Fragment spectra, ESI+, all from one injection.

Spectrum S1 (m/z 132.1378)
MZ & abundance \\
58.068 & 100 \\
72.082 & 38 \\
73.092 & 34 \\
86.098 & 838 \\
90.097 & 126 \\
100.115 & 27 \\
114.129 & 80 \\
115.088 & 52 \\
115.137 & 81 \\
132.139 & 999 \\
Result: The ion is C7H18NO+. This scan alone may not settle the call. Some main peaks are unassigned, so the spectrum may be mixed. Eluted at 3.9 min.

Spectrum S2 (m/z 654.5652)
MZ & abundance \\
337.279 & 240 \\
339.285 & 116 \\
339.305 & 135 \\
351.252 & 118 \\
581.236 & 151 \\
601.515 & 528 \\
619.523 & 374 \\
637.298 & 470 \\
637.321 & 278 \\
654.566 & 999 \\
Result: Ion formula probably C39H76NO6+. Eluted at 6.0 min.

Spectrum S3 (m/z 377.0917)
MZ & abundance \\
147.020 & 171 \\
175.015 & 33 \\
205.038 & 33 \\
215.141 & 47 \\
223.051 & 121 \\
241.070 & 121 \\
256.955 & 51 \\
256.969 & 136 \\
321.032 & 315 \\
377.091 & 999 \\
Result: Likely iron adduct ion: FeC17H23NO5+. Estimated probability 0.82. Eluted at 2.1 min.

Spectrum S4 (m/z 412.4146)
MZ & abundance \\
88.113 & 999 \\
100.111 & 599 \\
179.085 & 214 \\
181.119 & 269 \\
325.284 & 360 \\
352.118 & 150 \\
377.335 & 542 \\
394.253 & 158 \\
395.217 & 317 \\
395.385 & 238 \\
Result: Ion formula probably C26H54NO2+. This scan alone may not settle the call. Eluted at 4.0 min.

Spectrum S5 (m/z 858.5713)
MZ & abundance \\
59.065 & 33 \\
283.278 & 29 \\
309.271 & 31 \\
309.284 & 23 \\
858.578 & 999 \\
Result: Ion formula probably C50H76N5O7+. Another ion of the same compound would help confirm this. Eluted at 5.7 min.

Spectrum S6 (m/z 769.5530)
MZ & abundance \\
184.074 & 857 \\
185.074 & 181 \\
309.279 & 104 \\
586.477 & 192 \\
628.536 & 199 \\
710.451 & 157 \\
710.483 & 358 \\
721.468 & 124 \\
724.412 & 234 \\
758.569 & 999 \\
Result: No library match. No formula scored well. Neutral losses: C3H9N to 710.483, C2H8NO4P to 628.536. Eluted at 6.1 min.

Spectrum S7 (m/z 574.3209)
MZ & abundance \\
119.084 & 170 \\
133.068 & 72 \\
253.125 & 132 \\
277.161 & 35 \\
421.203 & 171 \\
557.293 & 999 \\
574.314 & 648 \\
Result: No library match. Tentative formulas, best first: C32H48NO6S+, score 0.12. Neutral losses: NH3 to 557.293. Eluted at 1.7 min.

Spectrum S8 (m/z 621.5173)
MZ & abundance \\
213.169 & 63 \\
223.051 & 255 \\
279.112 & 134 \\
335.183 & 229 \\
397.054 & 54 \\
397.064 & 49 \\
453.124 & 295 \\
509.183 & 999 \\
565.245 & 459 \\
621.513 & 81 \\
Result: Ion formula probably C37H69N2O5+. Another ion of the same compound would help confirm this. Eluted at 6.4 min.

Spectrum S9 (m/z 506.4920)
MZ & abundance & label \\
131.085 & 999 & C10H11+ \\
165.092 & 230 & C10H13O2+ \\
250.250 & 304 &  \\
263.234 & 250 &  \\
429.365 & 198 &  \\
430.368 & 238 &  \\
446.367 & 135 &  \\
488.464 & 70 &  \\
489.369 & 71 &  \\
506.494 & 636 & C33H64NO2+ (precursor) \\
Result: Tentatively the lipid Cer 33:1;O2 (C33H65NO3, [M+H-H2O]+). Another ion of the same compound would help confirm this. Estimated probability 0.57. Eluted at 6.4 min.

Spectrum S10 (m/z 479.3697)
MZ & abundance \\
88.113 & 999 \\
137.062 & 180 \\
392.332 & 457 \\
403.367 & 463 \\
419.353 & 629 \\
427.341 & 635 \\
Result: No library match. No formula scored well. Neutral losses: C2H4O2 to 419.353. Fragments with one fitting formula: 88.113 C5H14N+. Eluted at 5.0 min.

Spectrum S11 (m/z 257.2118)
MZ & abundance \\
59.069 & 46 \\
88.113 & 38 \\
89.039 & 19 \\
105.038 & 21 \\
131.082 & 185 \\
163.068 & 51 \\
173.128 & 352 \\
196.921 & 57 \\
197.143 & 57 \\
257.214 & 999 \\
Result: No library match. No formula scored well. Eluted at 6.3 min.

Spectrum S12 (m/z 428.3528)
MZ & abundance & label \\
137.136 & 119 &  \\
151.076 & 913 & C9H11O2+ \\
163.145 & 111 &  \\
165.091 & 188 & C10H13O2+ \\
191.107 & 521 & C12H15O2+ \\
219.139 & 269 & C14H19O2+ \\
287.200 & 184 & C19H27O2+ \\
301.222 & 115 &  \\
411.322 & 999 &  \\
428.353 & 629 & C28H46NO2+ (precursor) \\
Result: The ion is C28H46NO2+. Likely class: Prenol lipids. Estimated probability 1.00. Eluted at 4.6 min.

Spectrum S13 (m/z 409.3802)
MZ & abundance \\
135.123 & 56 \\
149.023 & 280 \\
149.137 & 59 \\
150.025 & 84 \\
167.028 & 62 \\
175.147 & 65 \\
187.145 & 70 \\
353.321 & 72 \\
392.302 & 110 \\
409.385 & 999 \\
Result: Ion formula probably C30H49+. The call may need more than this one scan. Eluted at 6.0 min.

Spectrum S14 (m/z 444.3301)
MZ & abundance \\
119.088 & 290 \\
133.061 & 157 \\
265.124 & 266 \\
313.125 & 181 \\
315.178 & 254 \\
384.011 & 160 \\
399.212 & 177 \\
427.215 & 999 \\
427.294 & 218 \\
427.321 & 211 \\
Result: Ion formula probably C24H46NO6+. The call may need more than this one scan. Some main peaks are unassigned, so the spectrum may be mixed. Eluted at 1.2 min.

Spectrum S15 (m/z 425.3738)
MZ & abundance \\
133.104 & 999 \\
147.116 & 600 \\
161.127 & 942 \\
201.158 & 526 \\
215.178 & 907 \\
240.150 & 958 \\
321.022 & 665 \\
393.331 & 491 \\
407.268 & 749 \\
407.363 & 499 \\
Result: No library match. No formula scored well. Neutral losses: H2O to 407.363. Eluted at 3.9 min.

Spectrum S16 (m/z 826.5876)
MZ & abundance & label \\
265.257 & 16 &  \\
309.279 & 257 & C20H37O2+ \\
341.304 & 22 & C21H41O3+ \\
415.252 & 17 & C18H39O10+ \\
627.532 & 115 & C41H71O4+ \\
641.550 & 23 &  \\
739.468 & 52 &  \\
818.077 & 148 &  \\
823.926 & 18 &  \\
826.585 & 999 & C42H84NO14+ (precursor) \\
Result: Ion formula probably C42H84NO14+. The call may need more than this one scan. Estimated probability 0.56. Eluted at 6.0 min.
Chance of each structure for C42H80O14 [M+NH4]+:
CCCCCC=CCC=CCCCCCCCC(=O)OCCOCCOCCOCCOCCOCCOCCOCCOCCOCCOCCOCCO (in silico): 10%
not listed: 90%

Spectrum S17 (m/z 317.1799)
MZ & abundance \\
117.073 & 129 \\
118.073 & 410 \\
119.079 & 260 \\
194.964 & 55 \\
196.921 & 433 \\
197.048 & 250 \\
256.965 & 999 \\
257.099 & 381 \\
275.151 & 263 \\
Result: Ion formula probably C23H23O+. What was isolated is the M+2 isotope of that ion. Eluted at 1.5 min.

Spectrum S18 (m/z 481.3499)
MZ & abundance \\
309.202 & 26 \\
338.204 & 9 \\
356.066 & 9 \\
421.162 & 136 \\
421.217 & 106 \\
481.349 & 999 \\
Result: Ion formula probably C26H50NaO6+. Another ion of the same compound would help confirm this. Eluted at 3.1 min.

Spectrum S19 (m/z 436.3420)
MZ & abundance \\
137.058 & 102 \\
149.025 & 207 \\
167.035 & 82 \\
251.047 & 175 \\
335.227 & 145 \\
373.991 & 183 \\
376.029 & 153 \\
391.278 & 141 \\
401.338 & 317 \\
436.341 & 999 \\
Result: The ion is C26H46NO4+. This scan alone may not settle the call. Eluted at 2.8 min.

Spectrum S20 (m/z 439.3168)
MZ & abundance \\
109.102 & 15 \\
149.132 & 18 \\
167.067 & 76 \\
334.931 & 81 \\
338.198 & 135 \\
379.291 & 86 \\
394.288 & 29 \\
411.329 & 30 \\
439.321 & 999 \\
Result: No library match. No formula scored well. Fragments with one fitting formula: 149.132 C11H17+, 109.102 C8H13+. Eluted at 5.1 min.

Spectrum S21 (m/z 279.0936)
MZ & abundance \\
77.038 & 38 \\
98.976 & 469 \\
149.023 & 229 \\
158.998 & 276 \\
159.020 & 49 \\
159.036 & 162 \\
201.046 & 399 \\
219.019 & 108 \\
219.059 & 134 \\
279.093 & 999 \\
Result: The ion is C18H16OP+. Eluted at 2.3 min.

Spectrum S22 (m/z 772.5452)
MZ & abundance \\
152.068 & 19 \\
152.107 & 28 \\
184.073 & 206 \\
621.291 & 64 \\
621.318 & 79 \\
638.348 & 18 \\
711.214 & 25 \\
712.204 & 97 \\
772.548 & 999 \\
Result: Likely the lipid PC 34:3;O (C42H78NO9P, [M+H]+). Eluted at 4.6 min.

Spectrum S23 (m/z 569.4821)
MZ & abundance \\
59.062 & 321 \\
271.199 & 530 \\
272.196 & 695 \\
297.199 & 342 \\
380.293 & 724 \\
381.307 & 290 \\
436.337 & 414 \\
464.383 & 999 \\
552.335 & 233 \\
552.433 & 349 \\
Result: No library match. No formula scored well. Eluted at 6.2 min.

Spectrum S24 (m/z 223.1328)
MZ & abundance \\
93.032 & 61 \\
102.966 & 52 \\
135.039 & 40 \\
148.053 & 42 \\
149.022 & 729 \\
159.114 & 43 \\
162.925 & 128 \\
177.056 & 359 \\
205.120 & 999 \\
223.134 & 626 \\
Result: Ion formula probably C13H19O3+. This scan alone may not settle the call. Eluted at 3.7 min.

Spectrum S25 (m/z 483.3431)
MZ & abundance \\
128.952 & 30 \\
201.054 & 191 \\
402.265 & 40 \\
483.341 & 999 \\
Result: Ion formula probably C29H48NaO4+. Eluted at 4.4 min.

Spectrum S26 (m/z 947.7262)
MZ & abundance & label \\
485.357 & 999 & C29H50NaO4+ \\
887.406 & 54 &  \\
947.722 & 174 & C58H100NaO8+ (precursor) \\
Result: Ion formula probably C58H100NaO8+. Another ion of the same compound would help confirm this. Estimated probability 0.55. Eluted at 5.0 min.

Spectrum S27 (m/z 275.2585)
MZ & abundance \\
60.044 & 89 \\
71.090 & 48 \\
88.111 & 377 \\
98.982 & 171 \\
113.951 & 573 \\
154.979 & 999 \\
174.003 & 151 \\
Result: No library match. No formula scored well. Fragments with one fitting formula: 60.044 C2H6NO+. Eluted at 1.9 min.

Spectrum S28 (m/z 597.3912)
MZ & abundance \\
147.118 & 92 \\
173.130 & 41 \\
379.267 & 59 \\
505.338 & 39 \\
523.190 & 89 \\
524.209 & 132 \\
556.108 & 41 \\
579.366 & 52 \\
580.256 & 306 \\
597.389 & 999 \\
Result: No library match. No formula scored well. Eluted at 3.8 min.

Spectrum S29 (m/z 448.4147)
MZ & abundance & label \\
137.095 & 30 &  \\
153.092 & 23 &  \\
165.091 & 405 & C10H13O2+ \\
169.087 & 21 &  \\
181.094 & 24 &  \\
406.375 & 348 &  \\
430.367 & 79 &  \\
430.390 & 31 &  \\
431.388 & 999 & C29H51O2+ \\
Result: Tentatively alpha-Tocopherol, Cc1c(C)c2c(c(C)c1O)CCC(C)(CCCC(C)CCCC(C)CCCC(C)C)O2 or a related isomer (C29H50O2, [M+NH4]+). Likely class: Prenol lipids. Estimated probability 0.57. Eluted at 6.5 min.
Chance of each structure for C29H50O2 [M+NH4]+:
alpha-Tocopherol, Cc1c(C)c2c(c(C)c1O)CCC(C)(CCCC(C)CCCC(C)CCCC(C)C)O2: 33%
not listed: 67%

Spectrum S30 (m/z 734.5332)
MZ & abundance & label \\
197.080 & 300 & C10H13O4+ \\
237.112 & 42 & C13H17O4+ \\
263.125 & 20 &  \\
521.429 & 16 &  \\
533.433 & 16 & C37H57O2+ \\
549.487 & 266 & C35H65O4+ \\
685.481 & 17 & C45H65O5+ \\
699.500 & 33 & C46H67O5+ \\
717.509 & 340 & C46H69O6+ \\
734.533 & 999 & C46H72NO6+ (precursor) \\
Result: Ion formula probably C46H72NO6+. Estimated probability 0.53. Eluted at 5.6 min.

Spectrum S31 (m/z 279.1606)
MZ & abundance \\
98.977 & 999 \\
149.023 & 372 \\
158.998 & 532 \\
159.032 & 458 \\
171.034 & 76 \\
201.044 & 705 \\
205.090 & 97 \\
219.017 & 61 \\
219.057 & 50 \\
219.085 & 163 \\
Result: Likely calcium adduct ion: CaC10H27N2O4+. Estimated probability 0.73. Eluted at 1.6 min.

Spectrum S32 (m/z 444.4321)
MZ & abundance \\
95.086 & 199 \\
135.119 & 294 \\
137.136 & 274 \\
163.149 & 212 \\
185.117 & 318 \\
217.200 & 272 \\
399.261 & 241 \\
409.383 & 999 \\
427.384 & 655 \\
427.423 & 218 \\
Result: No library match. No formula scored well. Fragments with one fitting formula: 163.149 C12H19+, 95.086 C7H11+. Eluted at 6.0 min.

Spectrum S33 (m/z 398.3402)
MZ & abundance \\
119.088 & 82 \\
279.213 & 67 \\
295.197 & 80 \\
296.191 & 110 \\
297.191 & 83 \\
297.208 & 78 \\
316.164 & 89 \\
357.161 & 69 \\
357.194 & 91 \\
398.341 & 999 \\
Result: Ion formula probably C27H44NO+. Eluted at 2.1 min.

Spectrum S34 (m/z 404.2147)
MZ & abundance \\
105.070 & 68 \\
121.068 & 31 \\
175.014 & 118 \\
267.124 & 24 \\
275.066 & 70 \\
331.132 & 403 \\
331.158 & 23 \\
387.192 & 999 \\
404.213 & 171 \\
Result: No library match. No formula scored well. Neutral losses: NH3 to 387.192. Fragments with one fitting formula: 105.070 C8H9+. Eluted at 0.8 min.

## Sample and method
Source: Homo sapiens
Material: white adipose tissue
Treatment: vehicle control (untreated)
Method: positive ion mode
Data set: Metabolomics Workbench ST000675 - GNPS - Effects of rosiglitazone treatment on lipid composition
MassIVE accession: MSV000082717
